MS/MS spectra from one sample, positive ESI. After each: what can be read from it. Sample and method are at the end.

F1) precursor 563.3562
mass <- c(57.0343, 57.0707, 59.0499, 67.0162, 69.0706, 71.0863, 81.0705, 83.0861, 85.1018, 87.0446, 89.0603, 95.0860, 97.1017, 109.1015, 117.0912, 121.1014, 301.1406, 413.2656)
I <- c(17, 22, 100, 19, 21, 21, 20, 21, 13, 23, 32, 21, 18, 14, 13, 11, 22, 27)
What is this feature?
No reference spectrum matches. No formula scored well. Fragments with one fitting formula: 121.1014 C9H13+, 117.0912 C6H13O2+, 109.1015 C8H13+, 97.1017 C7H13+, 95.0860 C7H11+, 89.0603 C4H9O2+, 87.0446 C4H7O2+, 85.1018 C6H13+, 83.0861 C6H11+, 81.0705 C6H9+, 71.0863 C5H11+, 69.0706 C5H9+, 59.0499 C3H7O+, 57.0707 C4H9+, 57.0343 C3H5O+. RT = 62.5 min

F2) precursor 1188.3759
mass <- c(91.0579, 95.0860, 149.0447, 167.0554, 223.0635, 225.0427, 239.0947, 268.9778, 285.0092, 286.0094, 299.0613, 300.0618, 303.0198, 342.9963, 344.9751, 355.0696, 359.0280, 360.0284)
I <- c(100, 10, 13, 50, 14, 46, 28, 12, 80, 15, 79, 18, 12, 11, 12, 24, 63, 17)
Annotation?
Reads as siloxane background ion. Estimated probability 0.95. RT = 62.5 min

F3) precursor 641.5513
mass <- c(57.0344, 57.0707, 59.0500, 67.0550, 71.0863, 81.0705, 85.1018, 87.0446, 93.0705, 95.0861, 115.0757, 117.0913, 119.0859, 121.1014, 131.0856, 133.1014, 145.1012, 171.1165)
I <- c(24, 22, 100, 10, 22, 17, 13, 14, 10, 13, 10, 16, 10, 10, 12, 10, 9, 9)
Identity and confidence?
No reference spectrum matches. No formula scored well. Fragments with one fitting formula: 145.1012 C11H13+, 133.1014 C10H13+, 131.0856 C10H11+, 121.1014 C9H13+, 119.0859 C9H11+, 117.0913 C6H13O2+, 115.0757 C6H11O2+, 95.0861 C7H11+, 93.0705 C7H9+, 87.0446 C4H7O2+, 85.1018 C6H13+, 81.0705 C6H9+, 71.0863 C5H11+, 67.0550 C5H7+, 59.0500 C3H7O+, 57.0707 C4H9+. RT = 62.4 min

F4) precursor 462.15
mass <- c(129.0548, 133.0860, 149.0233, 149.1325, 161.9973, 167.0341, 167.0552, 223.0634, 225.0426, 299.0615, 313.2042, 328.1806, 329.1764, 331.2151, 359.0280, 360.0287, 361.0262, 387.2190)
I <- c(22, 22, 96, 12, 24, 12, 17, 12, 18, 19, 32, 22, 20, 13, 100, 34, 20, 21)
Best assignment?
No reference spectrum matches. No formula scored well. Fragments with one fitting formula: 149.1325 C11H17+, 129.0548 C6H9O3+. RT = 62.5 min

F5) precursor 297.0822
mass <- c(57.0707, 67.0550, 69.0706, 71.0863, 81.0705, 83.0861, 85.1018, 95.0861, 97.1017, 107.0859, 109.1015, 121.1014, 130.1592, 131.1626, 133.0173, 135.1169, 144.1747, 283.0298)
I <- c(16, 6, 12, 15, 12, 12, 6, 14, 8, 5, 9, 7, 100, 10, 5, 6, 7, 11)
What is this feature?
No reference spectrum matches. No formula scored well. Fragments with one fitting formula: 95.0861 C7H11+, 85.1018 C6H13+, 83.0861 C6H11+, 81.0705 C6H9+, 71.0863 C5H11+, 69.0706 C5H9+, 67.0550 C5H7+, 57.0707 C4H9+. RT = 62.5 min

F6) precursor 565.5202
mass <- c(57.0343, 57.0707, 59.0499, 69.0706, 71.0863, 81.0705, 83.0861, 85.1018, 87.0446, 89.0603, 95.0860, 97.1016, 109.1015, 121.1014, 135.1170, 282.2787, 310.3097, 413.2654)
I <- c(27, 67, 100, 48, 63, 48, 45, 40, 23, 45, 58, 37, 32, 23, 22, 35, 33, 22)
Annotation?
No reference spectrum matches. No formula scored well. Fragments with one fitting formula: 135.1170 C10H15+, 121.1014 C9H13+, 109.1015 C8H13+, 97.1016 C7H13+, 95.0860 C7H11+, 89.0603 C4H9O2+, 87.0446 C4H7O2+, 85.1018 C6H13+, 83.0861 C6H11+, 81.0705 C6H9+, 71.0863 C5H11+, 69.0706 C5H9+, 59.0499 C3H7O+, 57.0707 C4H9+, 57.0343 C3H5O+. RT = 62.6 min

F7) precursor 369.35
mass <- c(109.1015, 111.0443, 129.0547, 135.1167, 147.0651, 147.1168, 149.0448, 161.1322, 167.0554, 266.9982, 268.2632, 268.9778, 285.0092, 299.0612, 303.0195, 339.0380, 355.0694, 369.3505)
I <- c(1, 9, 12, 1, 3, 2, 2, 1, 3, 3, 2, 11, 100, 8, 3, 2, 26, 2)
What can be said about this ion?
Reads as siloxane background ion. Estimated probability 0.95. RT = 62.5 min

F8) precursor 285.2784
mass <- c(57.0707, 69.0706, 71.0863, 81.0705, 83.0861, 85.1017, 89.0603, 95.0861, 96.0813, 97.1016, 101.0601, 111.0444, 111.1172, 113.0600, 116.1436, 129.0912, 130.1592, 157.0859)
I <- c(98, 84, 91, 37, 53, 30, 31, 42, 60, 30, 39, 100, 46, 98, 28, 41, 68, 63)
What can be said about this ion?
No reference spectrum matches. No formula scored well. Fragments with one fitting formula: 129.0912 C7H13O2+, 111.1172 C8H15+, 101.0601 C5H9O2+, 97.1016 C7H13+, 89.0603 C4H9O2+, 85.1017 C6H13+, 83.0861 C6H11+, 81.0705 C6H9+, 71.0863 C5H11+, 69.0706 C5H9+, 57.0707 C4H9+. RT = 62.5 min

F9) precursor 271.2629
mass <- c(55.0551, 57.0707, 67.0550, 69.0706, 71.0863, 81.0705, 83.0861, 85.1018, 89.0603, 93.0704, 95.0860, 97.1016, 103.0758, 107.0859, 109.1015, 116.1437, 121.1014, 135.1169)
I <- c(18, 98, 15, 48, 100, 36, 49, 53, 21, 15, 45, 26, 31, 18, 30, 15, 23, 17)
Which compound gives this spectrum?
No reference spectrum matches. No formula scored well. Fragments with one fitting formula: 103.0758 C5H11O2+, 97.1016 C7H13+, 89.0603 C4H9O2+, 85.1018 C6H13+, 83.0861 C6H11+, 71.0863 C5H11+, 69.0706 C5H9+, 67.0550 C5H7+, 57.0707 C4H9+, 55.0551 C4H7+. RT = 62.5 min

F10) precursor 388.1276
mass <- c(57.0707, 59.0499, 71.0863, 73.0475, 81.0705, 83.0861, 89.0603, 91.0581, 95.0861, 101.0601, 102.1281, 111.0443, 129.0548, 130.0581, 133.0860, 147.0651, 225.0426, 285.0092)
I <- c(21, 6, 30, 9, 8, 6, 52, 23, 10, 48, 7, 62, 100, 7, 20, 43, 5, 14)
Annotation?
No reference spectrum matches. No formula scored well. Fragments with one fitting formula: 129.0548 C6H9O3+, 111.0443 C6H7O2+, 102.1281 C6H16N+, 101.0601 C5H9O2+, 95.0861 C7H11+, 89.0603 C4H9O2+, 83.0861 C6H11+, 81.0705 C6H9+, 71.0863 C5H11+, 59.0499 C3H7O+, 57.0707 C4H9+. RT = 62.5 min

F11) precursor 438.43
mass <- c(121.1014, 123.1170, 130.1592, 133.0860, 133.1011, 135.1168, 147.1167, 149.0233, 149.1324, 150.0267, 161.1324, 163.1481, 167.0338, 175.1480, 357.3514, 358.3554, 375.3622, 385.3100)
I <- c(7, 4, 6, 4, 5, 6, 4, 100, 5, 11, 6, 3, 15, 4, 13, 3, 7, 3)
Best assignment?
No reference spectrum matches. No formula scored well. Fragments with one fitting formula: 135.1168 C10H15+, 130.1592 C8H20N+, 121.1014 C9H13+. RT = 62.5 min

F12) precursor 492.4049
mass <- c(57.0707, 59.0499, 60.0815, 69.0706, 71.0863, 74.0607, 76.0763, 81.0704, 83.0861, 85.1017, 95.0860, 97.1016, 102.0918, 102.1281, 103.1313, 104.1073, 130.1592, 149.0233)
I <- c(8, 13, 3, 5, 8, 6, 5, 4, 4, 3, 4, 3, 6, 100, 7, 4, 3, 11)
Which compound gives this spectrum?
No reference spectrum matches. No formula scored well. Fragments with one fitting formula: 102.1281 C6H16N+, 102.0918 C5H12NO+, 76.0763 C3H10NO+, 74.0607 C3H8NO+, 71.0863 C5H11+, 59.0499 C3H7O+, 57.0707 C4H9+. RT = 62.4 min

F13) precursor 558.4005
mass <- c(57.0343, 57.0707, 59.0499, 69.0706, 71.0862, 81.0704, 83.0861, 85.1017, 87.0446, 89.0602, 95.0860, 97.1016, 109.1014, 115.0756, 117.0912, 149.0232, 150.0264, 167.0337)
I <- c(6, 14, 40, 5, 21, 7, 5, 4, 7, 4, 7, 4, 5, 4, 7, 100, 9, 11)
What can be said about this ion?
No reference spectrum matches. No formula scored well. Fragments with one fitting formula: 117.0912 C6H13O2+, 95.0860 C7H11+, 87.0446 C4H7O2+, 81.0704 C6H9+, 71.0862 C5H11+, 69.0706 C5H9+, 59.0499 C3H7O+, 57.0707 C4H9+, 57.0343 C3H5O+. RT = 62.5 min

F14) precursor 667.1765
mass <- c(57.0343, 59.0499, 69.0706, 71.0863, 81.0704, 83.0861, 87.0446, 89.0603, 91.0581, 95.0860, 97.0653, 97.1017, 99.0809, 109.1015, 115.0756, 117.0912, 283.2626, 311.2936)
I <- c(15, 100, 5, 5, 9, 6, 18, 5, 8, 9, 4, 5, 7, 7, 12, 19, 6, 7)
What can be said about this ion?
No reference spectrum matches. No formula scored well. Fragments with one fitting formula: 117.0912 C6H13O2+, 115.0756 C6H11O2+, 109.1015 C8H13+, 99.0809 C6H11O+, 95.0860 C7H11+, 87.0446 C4H7O2+, 83.0861 C6H11+, 81.0704 C6H9+, 71.0863 C5H11+, 69.0706 C5H9+, 59.0499 C3H7O+, 57.0343 C3H5O+. RT = 62.5 min

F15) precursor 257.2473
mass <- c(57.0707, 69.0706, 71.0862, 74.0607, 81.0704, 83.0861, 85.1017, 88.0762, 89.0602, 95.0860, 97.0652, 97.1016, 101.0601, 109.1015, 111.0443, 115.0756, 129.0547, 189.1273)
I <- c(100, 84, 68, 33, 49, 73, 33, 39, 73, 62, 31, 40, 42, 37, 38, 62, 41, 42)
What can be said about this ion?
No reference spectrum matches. No formula scored well. Fragments with one fitting formula: 115.0756 C6H11O2+, 101.0601 C5H9O2+, 97.1016 C7H13+, 89.0602 C4H9O2+, 85.1017 C6H13+, 83.0861 C6H11+, 71.0862 C5H11+, 69.0706 C5H9+, 57.0707 C4H9+. RT = 62.5 min

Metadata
Sample origin: Theonella swinhoei
Mass spectrometer: Q Exactive
Preparation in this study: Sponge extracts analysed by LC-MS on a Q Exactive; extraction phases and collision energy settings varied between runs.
Dataset: Theonella swinhoei (white chemotype)
